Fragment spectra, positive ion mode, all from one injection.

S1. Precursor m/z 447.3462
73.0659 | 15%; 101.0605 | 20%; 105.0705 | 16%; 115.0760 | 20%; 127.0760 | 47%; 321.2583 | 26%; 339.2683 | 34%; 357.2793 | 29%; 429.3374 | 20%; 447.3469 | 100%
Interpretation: Main product ions: 429.3374 C28H45O3+, 357.2793 C24H37O2+, 127.0760 C7H11O2+, 101.0605 C5H9O2+. [M+H-H2O]+ of C28H48O5; probably CCC(O)COC(=O)CCC(C)C1CCC2C3CCC4CC(O)CCC4(C)C3CC(O)C12C or a near isomer. Elutes at 13.9 min.
Possible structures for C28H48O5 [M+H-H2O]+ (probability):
0.07 CCC(O)COC(=O)CCC(C)C1CCC2C3CCC4CC(O)CCC4(C)C3CC(O)C12C
0.05 CCC(CO)OC(=O)CCC(C)C1CCC2C3CCC4CC(O)CCC4(C)C3CC(O)C12C
0.05 CC(O)C(C)OC(=O)CCC(C)C1CCC2C3CCC4CC(O)CCC4(C)C3CC(O)C12C
0.83 not listed

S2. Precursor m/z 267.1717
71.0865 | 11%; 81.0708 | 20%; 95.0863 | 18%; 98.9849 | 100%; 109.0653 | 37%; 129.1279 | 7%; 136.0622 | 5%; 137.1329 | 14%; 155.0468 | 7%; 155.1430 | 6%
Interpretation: Fragments: 137.1329 C10H17+, 109.0653 C7H9O+, 98.9849 H4O4P+, 95.0863 C7H11+, 81.0708 C6H9+, 71.0865 C5H11+. C12H28O4P+; most likely C12H27O4P as [M+H]+. No structure assigned. Elutes at 13.4 min.
Possible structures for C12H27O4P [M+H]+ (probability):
0.30 Tributyl phosphate, CCCCOP(=O)(OCCCC)OCCCC
0.05 Triisobutyl phosphate, CC(C)COP(=O)(OCC(C)C)OCC(C)C
0.65 not listed

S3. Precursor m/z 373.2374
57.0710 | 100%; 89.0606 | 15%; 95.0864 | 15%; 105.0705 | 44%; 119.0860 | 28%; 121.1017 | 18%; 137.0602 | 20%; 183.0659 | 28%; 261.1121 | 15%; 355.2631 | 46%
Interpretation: Tentative composition C23H33O4+. This ion alone may not settle the call. Elutes at 13.7 min.

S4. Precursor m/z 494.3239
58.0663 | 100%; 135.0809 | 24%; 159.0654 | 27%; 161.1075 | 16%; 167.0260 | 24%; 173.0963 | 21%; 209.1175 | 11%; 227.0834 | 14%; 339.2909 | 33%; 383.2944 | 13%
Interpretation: Tentative composition C24H49NO7P+. Elutes at 13.5 min.

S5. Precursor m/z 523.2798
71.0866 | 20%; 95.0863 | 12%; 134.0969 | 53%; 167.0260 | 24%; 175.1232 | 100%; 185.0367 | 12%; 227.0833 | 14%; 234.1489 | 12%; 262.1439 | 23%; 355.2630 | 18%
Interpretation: Fragments: 355.2630 C24H35O2+, 262.1439 C15H20NO3+, 227.0833 C13H11N2O2+, 175.1232 C11H15N2+, 134.0969 C9H12N+, 71.0866 C5H11+. Tentative composition C30H39N2O6+. Elutes at 13.9 min.

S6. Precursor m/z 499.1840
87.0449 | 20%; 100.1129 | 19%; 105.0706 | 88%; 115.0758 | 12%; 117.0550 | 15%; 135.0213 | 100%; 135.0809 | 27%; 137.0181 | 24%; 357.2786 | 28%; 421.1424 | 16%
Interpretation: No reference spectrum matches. No formula scored well. By mass alone: 117.0550 C5H9O3+, 105.0706 C8H9+, 100.1129 C6H14N+, 87.0449 C4H7O2+. Elutes at 13.8 min.

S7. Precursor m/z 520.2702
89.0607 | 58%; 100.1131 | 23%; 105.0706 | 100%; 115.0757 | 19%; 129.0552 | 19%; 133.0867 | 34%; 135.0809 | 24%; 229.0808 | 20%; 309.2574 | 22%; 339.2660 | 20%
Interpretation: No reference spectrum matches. No formula scored well. By mass alone: 133.0867 C6H13O3+, 129.0552 C6H9O3+, 105.0706 C8H9+, 100.1131 C6H14N+, 89.0607 C4H9O2+. Possible markers: 133.0867 (polyethylene glycol unit), 89.0607 (polyethylene glycol unit). Elutes at 13.6 min.

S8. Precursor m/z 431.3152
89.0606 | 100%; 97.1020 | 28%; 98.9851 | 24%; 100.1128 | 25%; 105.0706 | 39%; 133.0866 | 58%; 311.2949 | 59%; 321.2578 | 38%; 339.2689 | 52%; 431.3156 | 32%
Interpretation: Fragment formulas: 339.2689 C24H35O+, 321.2578 C24H33+, 311.2949 C20H39O2+, 105.0706 C8H9+, 97.1020 C7H13+. Tentative composition C27H43O4+. Elutes at 13.6 min.

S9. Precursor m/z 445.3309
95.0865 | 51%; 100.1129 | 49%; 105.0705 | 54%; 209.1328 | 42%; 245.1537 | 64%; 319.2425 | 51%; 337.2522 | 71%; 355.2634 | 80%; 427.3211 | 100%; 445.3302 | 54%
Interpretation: Fragments: 427.3211 C28H43O3+, 355.2634 C24H35O2+, 245.1537 C16H21O2+, 105.0705 C8H9+. Tentative composition C28H45O4+. Elutes at 13.5 min.
Possible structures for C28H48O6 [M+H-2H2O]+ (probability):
0.07 CCC(O)COC(=O)CCC(C)C1CCC2C3C(O)CC4CC(O)CCC4(C)C3CC(O)C12C
0.07 CC(O)C(C)OC(=O)CCC(C)C1CCC2C3C(O)CC4CC(O)CCC4(C)C3CC(O)C12C
0.05 CCC(CO)OC(=O)CCC(C)C1CCC2C3C(O)CC4CC(O)CCC4(C)C3CC(O)C12C
0.81 not listed

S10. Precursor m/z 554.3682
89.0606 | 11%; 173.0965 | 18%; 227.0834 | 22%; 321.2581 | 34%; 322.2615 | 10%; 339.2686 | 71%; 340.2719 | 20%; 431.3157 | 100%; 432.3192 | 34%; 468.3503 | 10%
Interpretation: Fragment formulas: 431.3157 C27H43O4+, 173.0965 C12H13O+. Tentative composition C30H52NO8+. Elutes at 13.5 min.

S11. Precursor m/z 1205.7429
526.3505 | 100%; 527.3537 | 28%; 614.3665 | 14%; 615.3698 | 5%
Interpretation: Tentative composition C66H106N2NaO16+. This ion alone may not settle the call. Much of the strong signal is not assigned to this ion. Elutes at 13.5 min.

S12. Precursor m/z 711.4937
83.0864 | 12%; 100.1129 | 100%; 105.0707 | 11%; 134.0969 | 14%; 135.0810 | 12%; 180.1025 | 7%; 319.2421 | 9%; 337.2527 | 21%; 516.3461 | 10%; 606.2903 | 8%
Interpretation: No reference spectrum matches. No formula scored well. By mass alone: 134.0969 C9H12N+, 105.0707 C8H9+, 100.1129 C6H14N+, 83.0864 C6H11+. Elutes at 13.9 min.

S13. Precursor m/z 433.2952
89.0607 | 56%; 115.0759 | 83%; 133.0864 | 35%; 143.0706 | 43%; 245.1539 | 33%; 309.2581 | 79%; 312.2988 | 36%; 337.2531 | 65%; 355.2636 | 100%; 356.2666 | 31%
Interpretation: Tentative composition C26H41O5+. This ion alone may not settle the call. Elutes at 13.6 min.

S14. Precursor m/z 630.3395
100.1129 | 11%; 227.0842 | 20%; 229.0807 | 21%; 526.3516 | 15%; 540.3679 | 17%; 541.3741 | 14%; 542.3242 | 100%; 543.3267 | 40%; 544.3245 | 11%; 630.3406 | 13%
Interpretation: Tentative composition C33H53KNO8+. This ion alone may not settle the call. Elutes at 13.5 min.

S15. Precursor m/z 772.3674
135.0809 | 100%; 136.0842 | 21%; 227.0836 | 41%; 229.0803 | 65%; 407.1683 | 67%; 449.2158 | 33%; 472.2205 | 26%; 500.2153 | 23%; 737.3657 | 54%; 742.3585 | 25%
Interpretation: Tentative composition C43H51N5NaO7+. This ion alone may not settle the call. Elutes at 13.9 min.

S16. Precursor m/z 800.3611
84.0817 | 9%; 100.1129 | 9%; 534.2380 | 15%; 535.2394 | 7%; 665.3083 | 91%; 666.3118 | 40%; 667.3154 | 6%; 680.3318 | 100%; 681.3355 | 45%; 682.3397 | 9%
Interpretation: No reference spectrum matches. No formula scored well. By mass alone: 100.1129 C6H14N+, 84.0817 C5H10N+. Elutes at 13.8 min.

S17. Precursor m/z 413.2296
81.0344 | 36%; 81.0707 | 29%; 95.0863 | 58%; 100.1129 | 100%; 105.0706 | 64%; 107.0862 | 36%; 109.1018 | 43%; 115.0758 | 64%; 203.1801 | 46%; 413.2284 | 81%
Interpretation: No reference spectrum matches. No formula scored well. By mass alone: 109.1018 C8H13+, 107.0862 C8H11+, 105.0706 C8H9+, 100.1129 C6H14N+, 95.0863 C7H11+, 81.0707 C6H9+, 81.0344 C5H5O+. Elutes at 13.7 min.

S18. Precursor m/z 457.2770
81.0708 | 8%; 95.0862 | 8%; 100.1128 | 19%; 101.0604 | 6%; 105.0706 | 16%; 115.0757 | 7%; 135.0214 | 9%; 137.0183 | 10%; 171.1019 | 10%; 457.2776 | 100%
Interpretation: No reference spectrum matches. No formula scored well. By mass alone: 105.0706 C8H9+, 101.0604 C5H9O2+, 100.1128 C6H14N+, 95.0862 C7H11+, 81.0708 C6H9+. Elutes at 13.8 min.

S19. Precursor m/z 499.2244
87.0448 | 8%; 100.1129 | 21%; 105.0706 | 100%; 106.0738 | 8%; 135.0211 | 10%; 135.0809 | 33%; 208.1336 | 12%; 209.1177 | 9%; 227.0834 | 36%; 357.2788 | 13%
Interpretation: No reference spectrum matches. No formula scored well. By mass alone: 105.0706 C8H9+, 100.1129 C6H14N+, 87.0448 C4H7O2+. Elutes at 13.8 min.

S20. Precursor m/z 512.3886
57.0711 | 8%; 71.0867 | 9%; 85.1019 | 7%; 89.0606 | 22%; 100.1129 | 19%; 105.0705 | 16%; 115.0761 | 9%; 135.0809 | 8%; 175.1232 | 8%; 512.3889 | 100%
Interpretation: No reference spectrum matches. No formula scored well. By mass alone: 115.0761 C6H11O2+, 105.0705 C8H9+, 100.1129 C6H14N+, 89.0606 C4H9O2+, 85.1019 C6H13+. Possible markers: 89.0606 (polyethylene glycol unit). Elutes at 13.6 min.

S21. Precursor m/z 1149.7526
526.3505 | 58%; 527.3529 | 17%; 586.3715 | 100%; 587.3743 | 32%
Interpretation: The ion is C64H106N2NaO14+. This ion alone may not settle the call. Much of the strong signal is not assigned to this ion. Elutes at 13.4 min.

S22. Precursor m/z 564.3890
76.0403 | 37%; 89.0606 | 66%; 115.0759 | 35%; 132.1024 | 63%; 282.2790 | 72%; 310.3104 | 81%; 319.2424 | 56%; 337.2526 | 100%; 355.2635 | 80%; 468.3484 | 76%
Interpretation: Assigned ions: 355.2635 C24H35O2+, 310.3104 C20H40NO+. C32H54NO7+; most likely C32H53NO7 as [M+H]+. No structure assigned. Elutes at 13.6 min.

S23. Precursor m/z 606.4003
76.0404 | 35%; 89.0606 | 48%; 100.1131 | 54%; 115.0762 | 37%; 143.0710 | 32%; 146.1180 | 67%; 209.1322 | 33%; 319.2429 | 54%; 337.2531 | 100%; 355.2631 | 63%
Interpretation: Fragments: 355.2631 C24H35O2+, 337.2531 C24H33O+, 319.2429 C24H31+, 146.1180 C7H16NO2+, 115.0762 C6H11O2+, 100.1131 C6H14N+. Tentative composition C34H56NO8+. Elutes at 13.6 min.

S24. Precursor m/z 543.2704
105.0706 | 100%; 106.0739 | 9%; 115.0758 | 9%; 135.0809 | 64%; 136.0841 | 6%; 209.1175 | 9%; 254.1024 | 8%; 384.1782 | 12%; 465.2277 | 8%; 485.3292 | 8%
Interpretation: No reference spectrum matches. Formula candidates: C29H39N2O8+ 0.15. By mass alone: 105.0706 C8H9+. Elutes at 13.7 min.

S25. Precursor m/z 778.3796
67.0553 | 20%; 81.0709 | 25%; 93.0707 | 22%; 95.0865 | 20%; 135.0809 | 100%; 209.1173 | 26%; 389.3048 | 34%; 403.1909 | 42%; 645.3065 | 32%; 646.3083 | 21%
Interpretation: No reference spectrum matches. No formula scored well. By mass alone: 95.0865 C7H11+, 93.0707 C7H9+, 81.0709 C6H9+, 67.0553 C5H7+. Elutes at 13.8 min.

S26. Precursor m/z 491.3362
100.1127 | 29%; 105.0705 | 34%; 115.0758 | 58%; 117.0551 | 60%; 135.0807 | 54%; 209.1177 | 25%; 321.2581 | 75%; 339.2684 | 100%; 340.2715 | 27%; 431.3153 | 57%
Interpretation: Assigned ions: 339.2684 C24H35O+, 117.0551 C5H9O3+, 115.0758 C6H11O2+. Tentative composition C29H47O6+. Elutes at 13.4 min.
Possible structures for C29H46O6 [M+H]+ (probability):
0.15 COC(=O)CCC(C)C1CCC2C3CCC4CC(OC(C)=O)CCC4(C)C3CC(OC(C)=O)C12C
0.03 Chenodeoxycholic acid diacetate methyl ester, COC(=O)CCC(C)C1CCC2C3C(OC(C)=O)CC4CC(OC(C)=O)CCC4(C)C3CCC12C
0.82 not listed

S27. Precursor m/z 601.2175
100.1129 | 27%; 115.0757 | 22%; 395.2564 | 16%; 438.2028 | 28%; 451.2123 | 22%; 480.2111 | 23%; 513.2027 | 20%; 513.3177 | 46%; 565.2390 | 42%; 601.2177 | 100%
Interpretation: C30H39ClNaO9+; most likely C30H39ClO9 as [M+Na]+. No structure assigned. This ion alone may not settle the call. Elutes at 13.8 min.

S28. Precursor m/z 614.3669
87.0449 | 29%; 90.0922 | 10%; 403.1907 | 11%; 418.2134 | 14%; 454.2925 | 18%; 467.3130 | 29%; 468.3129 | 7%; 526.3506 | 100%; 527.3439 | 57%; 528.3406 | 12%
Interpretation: Tentative composition C30H57KNO9+. This ion alone may not settle the call. Elutes at 13.7 min.

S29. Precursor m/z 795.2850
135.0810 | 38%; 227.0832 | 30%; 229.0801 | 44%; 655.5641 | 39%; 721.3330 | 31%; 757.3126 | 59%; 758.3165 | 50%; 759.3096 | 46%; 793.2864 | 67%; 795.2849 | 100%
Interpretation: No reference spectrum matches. No formula scored well. Precursor loses HCl to 759.3096. Elutes at 13.6 min.

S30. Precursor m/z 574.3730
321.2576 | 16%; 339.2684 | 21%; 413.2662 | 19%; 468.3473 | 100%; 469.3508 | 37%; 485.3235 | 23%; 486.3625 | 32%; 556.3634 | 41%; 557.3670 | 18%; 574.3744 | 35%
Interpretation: Main product ions: 556.3634 C33H50NO6+, 468.3473 C30H46NO3+, 339.2684 C24H35O+. Tentative composition C33H52NO7+. Elutes at 13.5 min.

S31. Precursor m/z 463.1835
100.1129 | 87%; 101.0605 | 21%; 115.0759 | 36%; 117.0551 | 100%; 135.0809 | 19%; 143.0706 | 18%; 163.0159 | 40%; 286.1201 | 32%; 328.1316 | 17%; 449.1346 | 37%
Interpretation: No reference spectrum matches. No formula scored well. By mass alone: 117.0551 C5H9O3+, 115.0759 C6H11O2+, 101.0605 C5H9O2+, 100.1129 C6H14N+. Elutes at 13.4 min.

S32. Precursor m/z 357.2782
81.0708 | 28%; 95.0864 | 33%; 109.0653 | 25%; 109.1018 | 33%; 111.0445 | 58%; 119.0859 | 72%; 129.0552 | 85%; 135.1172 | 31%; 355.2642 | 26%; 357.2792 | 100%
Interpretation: Main product ions: 119.0859 C9H11+, 111.0445 C6H7O2+, 109.1018 C8H13+. Tentative composition C24H37O2+. Class: Steroids and steroid derivatives. May be an in-source fragment. Elutes at 13.9 min.

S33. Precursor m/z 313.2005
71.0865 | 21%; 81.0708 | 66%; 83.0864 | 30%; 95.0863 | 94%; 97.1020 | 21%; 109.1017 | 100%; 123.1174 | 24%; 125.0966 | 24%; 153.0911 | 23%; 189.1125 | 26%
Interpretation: Fragment formulas: 109.1017 C8H13+, 95.0863 C7H11+. C17H29O5+; most likely C17H28O5 as [M+H]+. No structure assigned. Elutes at 13.9 min.

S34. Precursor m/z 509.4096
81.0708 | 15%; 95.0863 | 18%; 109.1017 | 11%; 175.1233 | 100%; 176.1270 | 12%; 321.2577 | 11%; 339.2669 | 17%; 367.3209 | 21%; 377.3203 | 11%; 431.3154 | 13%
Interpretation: Assigned ions: 377.3203 C28H41+, 175.1233 C11H15N2+, 95.0863 C7H11+, 81.0708 C6H9+. Tentative composition C33H53N2O2+. Elutes at 13.5 min.

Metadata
Species: Fusarium fujikuroi
Acquired on: Q Exactive
Study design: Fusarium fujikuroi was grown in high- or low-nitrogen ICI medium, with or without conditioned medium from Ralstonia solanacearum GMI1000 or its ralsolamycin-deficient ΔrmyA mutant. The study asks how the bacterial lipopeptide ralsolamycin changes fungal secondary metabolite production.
Run details: material: culture extract; medium: high-nitrogen ICI medium (60 mM NH4NO3); treatment: unconditioned medium control
Project: Fusarium
